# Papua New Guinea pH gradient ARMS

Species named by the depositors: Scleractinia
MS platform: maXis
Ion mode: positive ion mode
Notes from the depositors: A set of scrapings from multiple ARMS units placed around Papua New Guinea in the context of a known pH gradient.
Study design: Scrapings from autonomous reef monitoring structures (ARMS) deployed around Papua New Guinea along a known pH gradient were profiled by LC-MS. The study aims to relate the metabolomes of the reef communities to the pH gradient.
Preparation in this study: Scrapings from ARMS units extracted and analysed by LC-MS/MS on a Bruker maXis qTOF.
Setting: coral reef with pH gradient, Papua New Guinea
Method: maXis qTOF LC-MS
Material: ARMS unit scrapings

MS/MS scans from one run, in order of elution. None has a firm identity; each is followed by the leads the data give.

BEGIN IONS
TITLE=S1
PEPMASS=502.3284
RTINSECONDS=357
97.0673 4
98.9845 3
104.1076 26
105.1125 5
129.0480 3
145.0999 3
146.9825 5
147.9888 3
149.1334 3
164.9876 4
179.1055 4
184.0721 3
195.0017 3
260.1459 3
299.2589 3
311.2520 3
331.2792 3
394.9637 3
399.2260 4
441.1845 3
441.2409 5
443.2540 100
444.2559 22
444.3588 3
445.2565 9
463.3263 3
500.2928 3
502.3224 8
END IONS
A weak lead: LPC O-16:1, C24H50NO6P, [M+Na]+. A better scan would help confirm this. (p = 0.62).
Assigned peaks: 502.3224 = precursor; 443.2540 = C21H41NaO6P+; 104.1076 = C5H14NO+

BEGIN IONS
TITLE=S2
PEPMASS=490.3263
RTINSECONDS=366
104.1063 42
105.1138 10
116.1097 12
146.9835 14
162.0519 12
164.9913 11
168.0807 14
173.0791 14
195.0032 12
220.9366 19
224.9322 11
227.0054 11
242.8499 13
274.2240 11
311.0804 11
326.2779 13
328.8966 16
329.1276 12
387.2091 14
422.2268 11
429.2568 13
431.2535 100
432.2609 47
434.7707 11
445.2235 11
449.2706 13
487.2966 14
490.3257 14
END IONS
A weak lead: LPC O-15:0, C23H50NO6P, [M+Na]+. (p = 0.60).
Assigned peaks: 490.3257 = precursor; 431.2535 = C20H41NaO6P+; 164.9913 = C2H7NaO5P+; 146.9835 = C4H4O4P+; 104.1063 = C5H14NO+

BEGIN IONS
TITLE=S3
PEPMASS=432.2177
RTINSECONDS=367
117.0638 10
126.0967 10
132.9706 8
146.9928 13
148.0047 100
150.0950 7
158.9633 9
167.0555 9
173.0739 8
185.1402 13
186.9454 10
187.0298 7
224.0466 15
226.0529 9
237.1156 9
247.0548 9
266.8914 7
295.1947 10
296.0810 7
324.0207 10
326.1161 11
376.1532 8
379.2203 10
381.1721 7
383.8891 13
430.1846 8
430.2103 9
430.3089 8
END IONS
Probably FA 20:5 amide of taurine, C22H35NO4S, as [M+Na]+. Another ion of the same compound would help confirm this. (p = 0.76).
Assigned peaks: 376.1532 = C18H27NNaO4S+; 295.1947 = C14H31O4S+; 237.1156 = C10H21O4S+; 226.0529 = C10H12NO3S+; 150.0950 = C6H16NOS+

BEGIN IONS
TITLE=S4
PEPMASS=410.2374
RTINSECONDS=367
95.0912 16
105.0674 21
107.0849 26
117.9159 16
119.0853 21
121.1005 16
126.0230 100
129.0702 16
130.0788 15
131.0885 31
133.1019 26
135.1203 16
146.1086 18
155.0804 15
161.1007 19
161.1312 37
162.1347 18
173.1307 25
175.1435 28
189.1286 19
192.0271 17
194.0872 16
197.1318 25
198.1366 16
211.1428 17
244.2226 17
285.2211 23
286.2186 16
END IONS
Probably FA 20:5 amide of taurine, C22H35NO4S, as [M+H]+. (p = 0.82).
Assigned peaks: 197.1318 = C15H17+; 192.0271 = C9H6NO4+; 173.1307 = C13H17+; 161.1312 = C12H17+; 161.1007 = C8H17OS+; 133.1019 = C10H13+; 131.0885 = C7H15S+; 129.0702 = C10H9+; 126.0230 = C2H8NO3S+; 121.1005 = C9H13+; 119.0853 = C9H11+; 107.0849 = C8H11+

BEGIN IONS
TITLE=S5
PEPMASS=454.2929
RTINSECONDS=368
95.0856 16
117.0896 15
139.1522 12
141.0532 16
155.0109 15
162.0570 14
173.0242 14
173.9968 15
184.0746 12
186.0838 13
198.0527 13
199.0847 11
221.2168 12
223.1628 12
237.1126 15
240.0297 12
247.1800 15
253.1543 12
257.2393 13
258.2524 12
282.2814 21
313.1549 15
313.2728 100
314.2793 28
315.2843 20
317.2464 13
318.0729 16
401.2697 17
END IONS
Ion formula probably C21H45NO7P+. Likely class: Glycerophospholipids. (p = 0.60).
Assigned peaks: 313.2728 = C19H37O3+; 282.2814 = C18H36NO+; 253.1543 = C11H26O4P+; 237.1126 = C13H17O4+; 141.0532 = C7H9O3+; 117.0896 = C6H13O2+; 95.0856 = C7H11+

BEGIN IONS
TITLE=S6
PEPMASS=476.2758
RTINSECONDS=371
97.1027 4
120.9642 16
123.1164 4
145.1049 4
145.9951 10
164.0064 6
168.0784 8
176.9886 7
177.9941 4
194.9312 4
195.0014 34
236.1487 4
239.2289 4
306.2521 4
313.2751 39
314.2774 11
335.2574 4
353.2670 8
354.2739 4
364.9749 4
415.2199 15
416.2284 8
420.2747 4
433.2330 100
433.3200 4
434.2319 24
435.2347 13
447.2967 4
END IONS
A weak lead: LPE 16:0, C21H44NO7P, [M+Na]+. (p = 0.58).
Assigned peaks: 433.2330 = C19H39NaO7P+; 415.2199 = C19H37NaO6P+; 353.2670 = C19H38NaO4+; 313.2751 = C19H37O3+; 195.0014 = C3H9NaO6P+; 164.0064 = C2H8NNaO4P+; 97.1027 = C7H13+

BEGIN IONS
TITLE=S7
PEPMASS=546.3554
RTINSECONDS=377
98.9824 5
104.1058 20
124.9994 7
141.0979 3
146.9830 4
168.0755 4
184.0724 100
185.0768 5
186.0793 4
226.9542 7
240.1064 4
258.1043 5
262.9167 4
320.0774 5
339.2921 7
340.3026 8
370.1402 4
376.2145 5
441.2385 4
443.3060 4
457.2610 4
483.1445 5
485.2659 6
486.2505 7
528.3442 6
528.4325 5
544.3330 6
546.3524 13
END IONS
A weak lead: LPC 20:3, C28H52NO7P, [M+H]+. (p = 0.58).
Assigned peaks: 546.3524 = precursor; 528.3442 = C28H51NO6P+; 339.2921 = C21H39O3+; 184.0724 = C5H15NO4P+; 146.9830 = C4H4O4P+; 124.9994 = C2H6O4P+; 104.1058 = C5H14NO+; 98.9824 = H4O4P+

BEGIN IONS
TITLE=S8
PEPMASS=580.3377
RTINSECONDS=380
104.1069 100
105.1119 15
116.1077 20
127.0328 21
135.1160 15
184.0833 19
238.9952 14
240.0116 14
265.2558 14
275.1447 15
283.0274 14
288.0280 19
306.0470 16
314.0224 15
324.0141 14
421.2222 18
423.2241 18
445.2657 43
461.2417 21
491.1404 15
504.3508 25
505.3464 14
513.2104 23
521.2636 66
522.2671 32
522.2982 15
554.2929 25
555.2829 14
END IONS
A weak lead: LPC 21:4, C29H52NO7P, [M+Na]+. Another ion of the same compound would help confirm this. (p = 0.61).
Assigned peaks: 521.2636 = C26H43NaO7P+; 135.1160 = C10H15+; 116.1077 = C6H14NO+; 104.1069 = C5H14NO+

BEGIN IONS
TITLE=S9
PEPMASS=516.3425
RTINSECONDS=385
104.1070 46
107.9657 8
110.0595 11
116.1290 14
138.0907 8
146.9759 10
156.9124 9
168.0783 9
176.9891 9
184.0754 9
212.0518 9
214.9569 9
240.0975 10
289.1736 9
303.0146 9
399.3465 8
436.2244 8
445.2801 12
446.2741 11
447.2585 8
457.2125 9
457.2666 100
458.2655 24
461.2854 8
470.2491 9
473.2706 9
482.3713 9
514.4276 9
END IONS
Ion formula probably C25H52NNaO6P+. (p = 0.89).
Assigned peaks: 458.2655 = C21H42NNaO6P+; 457.2666 = C22H43NaO6P+; 138.0907 = C8H12NO+; 110.0595 = C6H8NO+; 104.1070 = C5H14NO+

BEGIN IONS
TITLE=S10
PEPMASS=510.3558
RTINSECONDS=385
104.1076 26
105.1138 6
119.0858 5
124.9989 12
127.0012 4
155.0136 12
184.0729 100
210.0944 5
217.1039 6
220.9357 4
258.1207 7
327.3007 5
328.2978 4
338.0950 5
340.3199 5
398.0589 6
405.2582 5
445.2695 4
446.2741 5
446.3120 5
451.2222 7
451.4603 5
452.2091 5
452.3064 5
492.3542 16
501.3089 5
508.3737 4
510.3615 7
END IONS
A weak lead: LPC 17:0, C25H52NO7P, [M+H]+. (p = 0.58).
Assigned peaks: 340.3199 = C21H42NO2+; 328.2978 = C23H38N+; 327.3007 = C24H39+; 184.0729 = C5H15NO4P+; 127.0012 = C5H3O4+; 124.9989 = C2H6O4P+; 119.0858 = C9H11+; 104.1076 = C5H14NO+

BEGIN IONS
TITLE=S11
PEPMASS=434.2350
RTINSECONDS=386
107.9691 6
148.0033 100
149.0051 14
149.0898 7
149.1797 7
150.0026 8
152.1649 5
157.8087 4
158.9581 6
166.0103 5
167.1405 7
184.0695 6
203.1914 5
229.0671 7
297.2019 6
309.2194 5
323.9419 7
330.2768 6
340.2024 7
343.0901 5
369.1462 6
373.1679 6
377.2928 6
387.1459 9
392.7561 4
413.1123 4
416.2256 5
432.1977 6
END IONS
C22H37NNaO4S+; most likely C22H37NO4S as [M+Na]+. No structure assigned. Another ion of the same compound would help confirm this. (p = 0.78).
Assigned peaks: 416.2256 = C22H35NNaO3S+; 167.1405 = C9H20NaO+; 166.0103 = C5H5NNaO4+

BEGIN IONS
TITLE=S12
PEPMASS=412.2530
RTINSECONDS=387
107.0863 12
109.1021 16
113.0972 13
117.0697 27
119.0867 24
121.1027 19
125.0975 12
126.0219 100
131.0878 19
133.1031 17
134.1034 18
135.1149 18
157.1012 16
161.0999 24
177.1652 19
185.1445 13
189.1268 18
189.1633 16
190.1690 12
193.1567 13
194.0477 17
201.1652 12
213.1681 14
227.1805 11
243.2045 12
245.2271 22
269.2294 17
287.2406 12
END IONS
A weak lead: FA 20:4 amide of taurine, C22H37NO4S, [M+H]+. (p = 0.54).
Assigned peaks: 287.2406 = C17H35OS+; 269.2294 = C17H33S+; 213.1681 = C13H25S+; 194.0477 = C6H12NO4S+; 193.1567 = C13H21O+; 189.1633 = C14H21+; 189.1268 = C13H17O+; 177.1652 = C13H21+; 161.0999 = C8H17OS+; 157.1012 = C12H13+; 135.1149 = C10H15+; 133.1031 = C7H17S+; 131.0878 = C7H15S+; 126.0219 = C2H8NO3S+; 125.0975 = C8H13O+; 121.1027 = C9H13+; 117.0697 = C9H9+; 113.0972 = C7H13O+; 109.1021 = C8H13+; 107.0863 = C8H11+

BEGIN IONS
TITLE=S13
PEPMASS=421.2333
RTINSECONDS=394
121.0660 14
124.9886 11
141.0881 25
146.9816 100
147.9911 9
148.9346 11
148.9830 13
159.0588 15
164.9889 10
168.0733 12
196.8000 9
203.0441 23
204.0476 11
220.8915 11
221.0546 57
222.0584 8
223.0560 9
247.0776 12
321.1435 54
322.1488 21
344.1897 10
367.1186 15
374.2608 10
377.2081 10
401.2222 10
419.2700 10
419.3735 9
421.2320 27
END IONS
[M+Na]+ of C18H39O7P; best candidate, uncertain: Tri(butoxyethyl)phosphate, CCCCOCCOP(=O)(OCCOCCCC)OCCOCCCC. Likely class: Organic phosphoric acids and derivatives. (p = 0.61).
Assigned peaks: 421.2320 = precursor; 321.1435 = C12H27NaO6P+; 146.9816 = C2H5NaO4P+; 141.0881 = C6H14NaO2+; 121.0660 = C8H9O+
Ranked candidates for C18H39O7P [M+Na]+: Tri(butoxyethyl)phosphate, CCCCOCCOP(=O)(OCCOCCCC)OCCOCCCC 65%; not listed 35%

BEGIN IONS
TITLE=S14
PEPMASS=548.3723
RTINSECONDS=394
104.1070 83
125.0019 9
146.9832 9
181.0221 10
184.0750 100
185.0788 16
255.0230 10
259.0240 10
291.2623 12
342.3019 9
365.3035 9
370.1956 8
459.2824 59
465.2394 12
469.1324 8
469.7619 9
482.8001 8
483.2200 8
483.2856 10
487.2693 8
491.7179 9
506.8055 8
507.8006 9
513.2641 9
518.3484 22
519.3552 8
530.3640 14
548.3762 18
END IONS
A weak lead: LPC 20:2, C28H54NO7P, [M+H]+. (p = 0.58).
Assigned peaks: 530.3640 = C28H53NO6P+; 459.2824 = C24H44O6P+; 370.1956 = C15H33NO7P+; 365.3035 = C23H41O3+; 342.3019 = C20H40NO3+; 184.0750 = C12H10NO+; 146.9832 = C4H4O4P+; 104.1070 = C5H14NO+

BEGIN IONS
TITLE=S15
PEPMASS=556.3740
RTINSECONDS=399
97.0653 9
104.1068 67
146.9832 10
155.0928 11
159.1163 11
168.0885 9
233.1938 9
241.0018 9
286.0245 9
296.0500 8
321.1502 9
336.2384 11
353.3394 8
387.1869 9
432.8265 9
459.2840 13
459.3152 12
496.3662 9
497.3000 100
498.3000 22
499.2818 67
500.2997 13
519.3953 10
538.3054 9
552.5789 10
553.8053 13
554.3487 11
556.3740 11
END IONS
A weak lead: LPC O-20:2, C28H56NO6P, [M+Na]+. (p = 0.58).
Assigned peaks: 556.3740 = precursor; 497.3000 = C25H47NaO6P+; 459.3152 = C23H49NaO5P+; 387.1869 = C17H33NaO6P+; 353.3394 = C23H45O2+; 159.1163 = C12H15+; 104.1068 = C5H14NO+; 97.0653 = C6H9O+

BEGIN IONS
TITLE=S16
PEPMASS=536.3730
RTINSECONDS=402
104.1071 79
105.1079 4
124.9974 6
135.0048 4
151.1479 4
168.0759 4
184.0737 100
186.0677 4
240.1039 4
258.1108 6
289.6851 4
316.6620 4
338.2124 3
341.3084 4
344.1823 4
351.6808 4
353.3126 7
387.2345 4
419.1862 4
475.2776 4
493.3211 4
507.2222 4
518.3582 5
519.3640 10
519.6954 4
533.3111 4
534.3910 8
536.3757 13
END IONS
Probably LPC 19:1, C27H54NO7P, as [M+H]+. (p = 0.75).
Assigned peaks: 536.3757 = precursor; 518.3582 = C27H53NO6P+; 104.1071 = C5H14NO+

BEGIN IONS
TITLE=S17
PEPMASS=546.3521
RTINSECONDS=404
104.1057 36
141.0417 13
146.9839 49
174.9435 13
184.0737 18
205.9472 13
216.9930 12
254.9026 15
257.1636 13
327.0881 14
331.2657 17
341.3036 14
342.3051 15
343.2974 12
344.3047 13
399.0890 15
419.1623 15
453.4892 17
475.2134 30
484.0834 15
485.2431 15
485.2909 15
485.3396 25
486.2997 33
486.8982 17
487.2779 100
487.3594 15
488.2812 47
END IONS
A weak lead: LPC 18:0 or its isomer PC O-18:0, C26H54NO7P, [M+Na]+. (p = 0.55).
Assigned peaks: 487.2779 = C23H45NaO7P+; 486.2997 = C23H46NNaO6P+; 341.3036 = C21H41O3+; 146.9839 = C4H4O4P+; 104.1057 = C5H14NO+

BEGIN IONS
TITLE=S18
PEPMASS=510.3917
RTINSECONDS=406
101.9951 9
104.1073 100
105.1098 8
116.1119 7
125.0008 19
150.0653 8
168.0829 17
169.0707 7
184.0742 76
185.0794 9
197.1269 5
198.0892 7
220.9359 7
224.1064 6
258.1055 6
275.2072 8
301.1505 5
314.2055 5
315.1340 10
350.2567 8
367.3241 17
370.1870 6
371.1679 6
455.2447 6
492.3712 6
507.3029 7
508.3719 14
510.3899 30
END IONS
C26H57NO6P+; most likely C26H56NO6P as [M+H]+. No structure assigned.

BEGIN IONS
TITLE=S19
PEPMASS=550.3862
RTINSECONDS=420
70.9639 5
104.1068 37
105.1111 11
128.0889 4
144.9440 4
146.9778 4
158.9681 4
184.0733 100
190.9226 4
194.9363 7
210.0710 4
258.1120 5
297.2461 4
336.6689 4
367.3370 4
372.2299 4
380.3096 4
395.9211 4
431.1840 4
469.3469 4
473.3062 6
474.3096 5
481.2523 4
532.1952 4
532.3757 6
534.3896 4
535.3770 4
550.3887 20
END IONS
A weak lead: LPC 20:1, C28H56NO7P, [M+H]+. (p = 0.65).
Assigned peaks: 550.3887 = precursor; 532.3757 = C28H55NO6P+; 473.3062 = C25H46O6P+; 104.1068 = C5H14NO+
